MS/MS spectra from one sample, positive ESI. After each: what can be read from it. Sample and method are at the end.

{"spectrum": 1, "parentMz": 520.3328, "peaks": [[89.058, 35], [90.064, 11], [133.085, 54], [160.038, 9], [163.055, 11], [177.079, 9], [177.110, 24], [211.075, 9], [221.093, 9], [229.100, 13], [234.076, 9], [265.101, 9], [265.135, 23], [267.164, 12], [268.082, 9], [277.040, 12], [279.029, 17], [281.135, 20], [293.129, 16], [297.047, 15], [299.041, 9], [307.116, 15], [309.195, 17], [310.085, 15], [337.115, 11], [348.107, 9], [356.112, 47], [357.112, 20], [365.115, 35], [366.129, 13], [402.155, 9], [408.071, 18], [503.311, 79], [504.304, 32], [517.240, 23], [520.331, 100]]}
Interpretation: Tentative composition C22H50NO12+. Retention time: 160 s.

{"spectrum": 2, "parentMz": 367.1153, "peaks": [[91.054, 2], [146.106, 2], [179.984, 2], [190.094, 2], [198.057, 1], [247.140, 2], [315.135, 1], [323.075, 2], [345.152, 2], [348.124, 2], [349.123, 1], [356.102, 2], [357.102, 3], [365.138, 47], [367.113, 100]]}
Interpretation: Composition C19H20NaO6+; not identified further. Another ion of the same compound would help confirm this. Retention time: 157 s.

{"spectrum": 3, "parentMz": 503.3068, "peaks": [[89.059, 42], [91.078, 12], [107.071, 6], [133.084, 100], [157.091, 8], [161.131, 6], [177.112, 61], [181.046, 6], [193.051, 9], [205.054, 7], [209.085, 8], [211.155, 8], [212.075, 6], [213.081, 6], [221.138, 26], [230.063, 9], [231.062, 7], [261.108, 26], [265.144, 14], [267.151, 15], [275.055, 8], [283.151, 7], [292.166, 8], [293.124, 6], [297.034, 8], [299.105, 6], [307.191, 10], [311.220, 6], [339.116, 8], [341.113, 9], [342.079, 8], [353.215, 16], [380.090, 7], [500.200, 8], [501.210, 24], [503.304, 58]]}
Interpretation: Composition C22H47O12+; not identified further. Retention time: 160 s.

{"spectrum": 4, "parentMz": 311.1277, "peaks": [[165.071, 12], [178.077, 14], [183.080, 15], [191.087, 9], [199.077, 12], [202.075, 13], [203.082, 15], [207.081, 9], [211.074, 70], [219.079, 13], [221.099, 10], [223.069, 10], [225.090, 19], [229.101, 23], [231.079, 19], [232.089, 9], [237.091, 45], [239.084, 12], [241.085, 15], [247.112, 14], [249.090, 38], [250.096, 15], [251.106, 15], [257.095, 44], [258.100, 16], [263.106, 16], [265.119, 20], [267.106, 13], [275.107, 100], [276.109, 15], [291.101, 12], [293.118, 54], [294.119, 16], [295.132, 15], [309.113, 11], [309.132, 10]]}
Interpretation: Likely formula C19H18O4 ([M+H]+, ion C19H19O4+). Confidence 0.86. Retention time: 161 s.
Candidates for C19H18O4 [M+H]+, with the chance of each: O=C1C=CC(O)Cc2ccc(O)c(c2)-c2cc(ccc2O)CC1: 0.13; O=C1C=CCCc2ccc(O)c(c2)-c2cc(ccc2O)CC1O: 0.06; other: 0.81
Peaks: 293.118 C19H17O3+ loss of H2O; 275.107 C19H15O2+ loss of 2 H2O; 263.106 C18H15O2+ loss of CH4O2; 257.095 C19H13O+ loss of 3 H2O; 251.106 C17H15O2+ loss of C2H4O2; 249.090 C17H13O2+ loss of C2H6O2; 247.112 C18H15O+ loss of CH2O2 + H2O; 241.085 C15H13O3+ loss of C4H6O; 237.091 C16H13O2+ loss of C3H6O2; 231.079 C17H11O+ loss of C2H8O3; 229.101 C18H13+ loss of CH6O4; 225.090 C15H13O2+ loss of C4H6O2; 219.079 C16H11O+ loss of C3H8O3; 207.081 C15H11O+; 183.080 C13H11O+; 178.077 C14H10+•

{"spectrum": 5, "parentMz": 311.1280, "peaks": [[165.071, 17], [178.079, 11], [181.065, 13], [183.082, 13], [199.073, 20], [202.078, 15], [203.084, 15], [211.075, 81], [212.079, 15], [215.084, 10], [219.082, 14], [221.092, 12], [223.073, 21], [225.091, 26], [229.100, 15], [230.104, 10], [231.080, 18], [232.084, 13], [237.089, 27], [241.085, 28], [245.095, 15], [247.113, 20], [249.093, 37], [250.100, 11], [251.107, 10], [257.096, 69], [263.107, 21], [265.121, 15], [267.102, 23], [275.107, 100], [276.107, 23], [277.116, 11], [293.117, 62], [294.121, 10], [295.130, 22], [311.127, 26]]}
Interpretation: Likely formula C19H18O4 ([M+H]+, ion C19H19O4+). Confidence 0.86. Retention time: 160 s.
Candidates for C19H18O4 [M+H]+, with the chance of each: O=C1C=CC(O)Cc2ccc(O)c(c2)-c2cc(ccc2O)CC1: 0.13; O=C1C=CCCc2ccc(O)c(c2)-c2cc(ccc2O)CC1O: 0.06; other: 0.81
Peaks: 311.127 C19H19O4+ precursor; 293.117 C19H17O3+ loss of H2O; 275.107 C19H15O2+ loss of 2 H2O; 267.102 C17H15O3+ loss of C2H4O; 265.121 C18H17O2+ loss of CH2O2; 263.107 C18H15O2+ loss of CH4O2; 257.096 C19H13O+ loss of 3 H2O; 251.107 C17H15O2+ loss of C2H4O2; 250.100 C17H14O2+•; 245.095 C18H13O+ loss of CH6O3; 241.085 C15H13O3+ loss of C4H6O; 231.080 C17H11O+ loss of C2H8O3; 229.100 C18H13+ loss of CH6O4; 225.091 C15H13O2+ loss of C4H6O2; 215.084 C17H11+ loss of C2H8O4; 211.075 C14H11O2+; 202.078 C16H10+•; 181.065 C13H9O+

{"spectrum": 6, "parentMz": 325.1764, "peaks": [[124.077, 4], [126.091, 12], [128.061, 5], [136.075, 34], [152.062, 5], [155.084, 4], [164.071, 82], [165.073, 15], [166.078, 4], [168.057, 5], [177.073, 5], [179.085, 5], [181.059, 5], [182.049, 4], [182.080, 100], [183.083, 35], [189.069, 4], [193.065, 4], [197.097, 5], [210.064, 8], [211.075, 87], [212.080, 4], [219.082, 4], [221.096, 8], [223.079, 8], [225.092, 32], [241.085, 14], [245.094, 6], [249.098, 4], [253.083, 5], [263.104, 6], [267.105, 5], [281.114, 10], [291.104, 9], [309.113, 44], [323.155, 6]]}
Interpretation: Probably not a sample metabolite as such: calcium adduct ion, CaC12H31NO6+. Confidence 0.52. Retention time: 158 s.

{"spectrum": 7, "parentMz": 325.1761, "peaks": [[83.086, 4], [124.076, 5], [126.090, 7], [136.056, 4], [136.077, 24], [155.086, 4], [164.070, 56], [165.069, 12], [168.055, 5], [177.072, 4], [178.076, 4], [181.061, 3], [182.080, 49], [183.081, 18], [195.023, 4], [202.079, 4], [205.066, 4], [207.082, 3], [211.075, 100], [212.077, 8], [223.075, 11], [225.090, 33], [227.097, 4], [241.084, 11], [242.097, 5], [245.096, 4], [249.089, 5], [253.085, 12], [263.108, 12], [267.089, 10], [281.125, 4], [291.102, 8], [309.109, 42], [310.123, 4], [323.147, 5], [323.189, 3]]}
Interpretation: Probably not a sample metabolite as such: calcium adduct ion, CaC12H31NO6+. Confidence 0.52. Retention time: 158 s.

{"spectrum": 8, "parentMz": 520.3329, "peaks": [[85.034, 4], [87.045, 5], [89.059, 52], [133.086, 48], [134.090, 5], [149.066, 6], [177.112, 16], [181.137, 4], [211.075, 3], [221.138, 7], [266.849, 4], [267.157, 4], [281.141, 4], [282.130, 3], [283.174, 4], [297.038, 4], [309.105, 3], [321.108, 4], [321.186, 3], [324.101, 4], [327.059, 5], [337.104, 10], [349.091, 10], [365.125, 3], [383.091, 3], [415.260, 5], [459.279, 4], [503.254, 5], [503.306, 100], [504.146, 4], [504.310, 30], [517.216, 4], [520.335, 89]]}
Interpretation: [M+NH4]+ of C22H46O12, probably undecaethylene glycol, OCCOCCOCCOCCOCCOCCOCCOCCOCCOCCOCCO. Likely class: Organooxygen compounds. Confidence 0.82. Retention time: 158 s.
Candidates for C22H46O12 [M+NH4]+, with the chance of each: undecaethylene glycol, OCCOCCOCCOCCOCCOCCOCCOCCOCCOCCOCCO: 0.82; other: 0.18
Peaks: 520.335 C22H50NO12+ precursor; 503.306 C22H47O12+ loss of NH3; 267.157 C15H23O4+; 221.138 C10H21O5+; 177.112 C8H17O4+; 133.086 C6H13O3+; 89.059 C4H9O2+

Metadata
Source: Homo sapiens
MS platform: maXis
Sample metadata: material: feces
Dataset: Danone fermentation study
MassIVE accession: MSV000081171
